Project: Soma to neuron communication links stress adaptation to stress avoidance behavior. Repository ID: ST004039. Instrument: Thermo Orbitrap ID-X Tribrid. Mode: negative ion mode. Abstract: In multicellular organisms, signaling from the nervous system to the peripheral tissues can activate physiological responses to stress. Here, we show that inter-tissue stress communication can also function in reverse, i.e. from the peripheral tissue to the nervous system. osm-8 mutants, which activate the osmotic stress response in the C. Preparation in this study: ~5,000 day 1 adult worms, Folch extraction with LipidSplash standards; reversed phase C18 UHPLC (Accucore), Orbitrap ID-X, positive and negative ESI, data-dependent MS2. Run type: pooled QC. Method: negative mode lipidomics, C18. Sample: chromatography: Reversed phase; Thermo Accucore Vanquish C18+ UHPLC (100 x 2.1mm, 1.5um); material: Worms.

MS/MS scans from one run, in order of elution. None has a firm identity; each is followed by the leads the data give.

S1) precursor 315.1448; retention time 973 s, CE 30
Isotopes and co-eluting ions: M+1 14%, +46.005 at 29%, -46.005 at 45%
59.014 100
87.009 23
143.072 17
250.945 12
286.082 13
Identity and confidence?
The ion is C15H23O7-. This scan alone may not settle the call. Estimated probability 0.93.
Fragment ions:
87.009 C3H3O3-
59.014 C2H3O2-

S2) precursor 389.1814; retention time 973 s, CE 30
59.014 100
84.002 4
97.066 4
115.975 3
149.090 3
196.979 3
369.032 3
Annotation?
Tentative composition C18H29O9-. Estimated probability 0.65. The spectrum may be mixed.
Fragment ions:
59.014 C2H3O2-

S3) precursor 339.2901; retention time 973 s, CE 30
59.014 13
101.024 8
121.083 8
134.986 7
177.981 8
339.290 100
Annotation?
Tentative composition C21H39O3-. The spectrum may be mixed.

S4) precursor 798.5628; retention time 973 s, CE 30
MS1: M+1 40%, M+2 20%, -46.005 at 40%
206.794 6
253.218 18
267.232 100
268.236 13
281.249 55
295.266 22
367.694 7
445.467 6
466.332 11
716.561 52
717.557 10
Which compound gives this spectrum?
Tentative composition C44H81NO9P-. This ion alone may not settle the call. Estimated probability 0.52.
Fragment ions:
716.561 C40H79NO7P-
281.249 C18H33O2-
267.232 C17H31O2-

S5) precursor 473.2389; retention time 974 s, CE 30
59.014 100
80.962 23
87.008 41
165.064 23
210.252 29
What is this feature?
Tentative composition C23H37O10-. This ion alone may not settle the call. Estimated probability 0.83. The spectrum may be mixed.
Fragment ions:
87.008 C3H3O3-
59.014 C2H3O2-

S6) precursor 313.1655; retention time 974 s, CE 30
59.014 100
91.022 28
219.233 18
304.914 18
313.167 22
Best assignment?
Tentative composition C16H25O6-. Estimated probability 0.60. The spectrum may be mixed.
Fragment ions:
313.167 C16H25O6- precursor
59.014 C2H3O2-

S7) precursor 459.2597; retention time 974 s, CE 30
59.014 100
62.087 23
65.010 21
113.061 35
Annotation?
Tentative composition C23H39O9-. Estimated probability 0.62. The spectrum may be mixed.
Fragment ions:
113.061 C6H9O2-
59.014 C2H3O2-

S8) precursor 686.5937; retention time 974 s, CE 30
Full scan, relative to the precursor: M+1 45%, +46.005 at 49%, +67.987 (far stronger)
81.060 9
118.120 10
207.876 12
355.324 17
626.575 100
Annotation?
The ion is C40H80NO7-.

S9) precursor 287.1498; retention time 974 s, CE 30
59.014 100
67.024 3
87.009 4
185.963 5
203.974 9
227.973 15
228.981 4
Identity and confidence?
Tentative composition C14H23O6-. Estimated probability 0.57. The spectrum may be mixed.
Fragment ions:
59.014 C2H3O2-

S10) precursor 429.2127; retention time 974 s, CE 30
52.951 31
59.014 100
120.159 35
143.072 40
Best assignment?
Tentative composition C21H33O9-. Estimated probability 0.64. The spectrum may be mixed.
Fragment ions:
143.072 C7H11O3-
59.014 C2H3O2-

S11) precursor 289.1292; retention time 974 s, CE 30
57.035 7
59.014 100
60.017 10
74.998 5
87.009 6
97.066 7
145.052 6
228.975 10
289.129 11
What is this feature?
Tentative composition C13H21O7-. Estimated probability 0.80. The spectrum may be mixed.
Fragment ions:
289.129 C13H21O7- precursor
97.066 C6H9O-
87.009 C3H3O3-
59.014 C2H3O2-
57.035 C3H5O-

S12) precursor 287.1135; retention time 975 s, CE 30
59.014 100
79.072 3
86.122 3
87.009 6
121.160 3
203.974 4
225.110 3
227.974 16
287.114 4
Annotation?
Tentative composition C13H19O7-. Estimated probability 0.56. The spectrum may be mixed.
Fragment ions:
287.114 C13H19O7- precursor
87.009 C3H3O3-
59.014 C2H3O2-

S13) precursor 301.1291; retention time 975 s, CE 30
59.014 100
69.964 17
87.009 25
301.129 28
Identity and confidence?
Tentative composition C14H21O7-. Estimated probability 0.90. The spectrum may be mixed.
Fragment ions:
301.129 C14H21O7- precursor
87.009 C3H3O3-
59.014 C2H3O2-

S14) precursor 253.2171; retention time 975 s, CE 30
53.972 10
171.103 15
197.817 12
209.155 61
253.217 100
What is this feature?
Tentative composition C16H29O2-. Possibly formed in the source. Estimated probability 0.89. The spectrum may be mixed.
Fragment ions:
253.217 C16H29O2- precursor
209.155 C13H21O2-

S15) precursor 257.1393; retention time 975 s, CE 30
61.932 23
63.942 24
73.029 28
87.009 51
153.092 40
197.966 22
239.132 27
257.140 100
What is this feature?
Tentative composition C13H21O5-. Estimated probability 0.86. The spectrum may be mixed.
Fragment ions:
257.140 C13H21O5- precursor
153.092 C9H13O2-
87.009 C3H3O3-
73.029 C3H5O2-

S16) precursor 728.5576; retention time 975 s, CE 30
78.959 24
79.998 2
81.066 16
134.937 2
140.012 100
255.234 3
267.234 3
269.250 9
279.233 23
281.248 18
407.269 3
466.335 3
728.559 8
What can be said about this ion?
Tentatively the lipid PE O-36:2 (C41H80NO7P, [M-H]-). Estimated probability 0.51. The spectrum may be mixed.
Fragment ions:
728.559 C41H79NO7P- precursor
281.248 C18H33O2-
279.233 C18H31O2-
140.012 C2H7NO4P-
78.959 O3P-

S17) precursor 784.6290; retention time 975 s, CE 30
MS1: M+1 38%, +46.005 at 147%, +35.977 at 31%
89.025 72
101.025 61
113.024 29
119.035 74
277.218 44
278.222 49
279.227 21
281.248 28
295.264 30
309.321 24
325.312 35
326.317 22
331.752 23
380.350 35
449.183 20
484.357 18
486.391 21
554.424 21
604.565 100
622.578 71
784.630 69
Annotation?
Tentative composition C45H86NO9-. Estimated probability 0.87.
Fragment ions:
784.630 C45H86NO9- precursor
622.578 C39H76NO4-
295.264 C19H35O2-
281.248 C18H33O2-
277.218 C18H29O2-
119.035 C4H7O4-
113.024 C5H5O3-
101.025 C4H5O3-
89.025 C3H5O3-

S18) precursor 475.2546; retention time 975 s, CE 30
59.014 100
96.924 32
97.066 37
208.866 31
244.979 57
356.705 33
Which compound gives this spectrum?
Tentative composition C23H39O10-. This scan alone may not settle the call. Some main peaks are unassigned, so the spectrum may be mixed. The spectrum may be mixed.

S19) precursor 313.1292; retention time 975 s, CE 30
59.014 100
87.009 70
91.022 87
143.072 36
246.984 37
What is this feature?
Tentative composition C15H21O7-. This ion alone may not settle the call. Estimated probability 0.87. The spectrum may be mixed.
Fragment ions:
143.072 C7H11O3-
87.009 C3H3O3-
59.014 C2H3O2-

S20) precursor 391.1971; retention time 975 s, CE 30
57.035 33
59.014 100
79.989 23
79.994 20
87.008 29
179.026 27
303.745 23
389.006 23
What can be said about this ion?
Tentative composition C18H31O9-. Estimated probability 0.65. The spectrum may be mixed.
Fragment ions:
87.008 C3H3O3-
59.014 C2H3O2-
57.035 C3H5O-

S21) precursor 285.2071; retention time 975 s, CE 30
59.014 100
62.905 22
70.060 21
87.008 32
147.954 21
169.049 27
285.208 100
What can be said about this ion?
Tentative composition C16H29O4-. Estimated probability 0.81. The spectrum may be mixed.
Fragment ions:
285.208 C16H29O4- precursor
87.008 C3H3O3-
59.014 C2H3O2-

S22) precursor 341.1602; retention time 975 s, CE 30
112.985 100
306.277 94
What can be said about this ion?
Tentative composition C17H25O7-. This scan alone may not settle the call. The spectrum may be mixed.
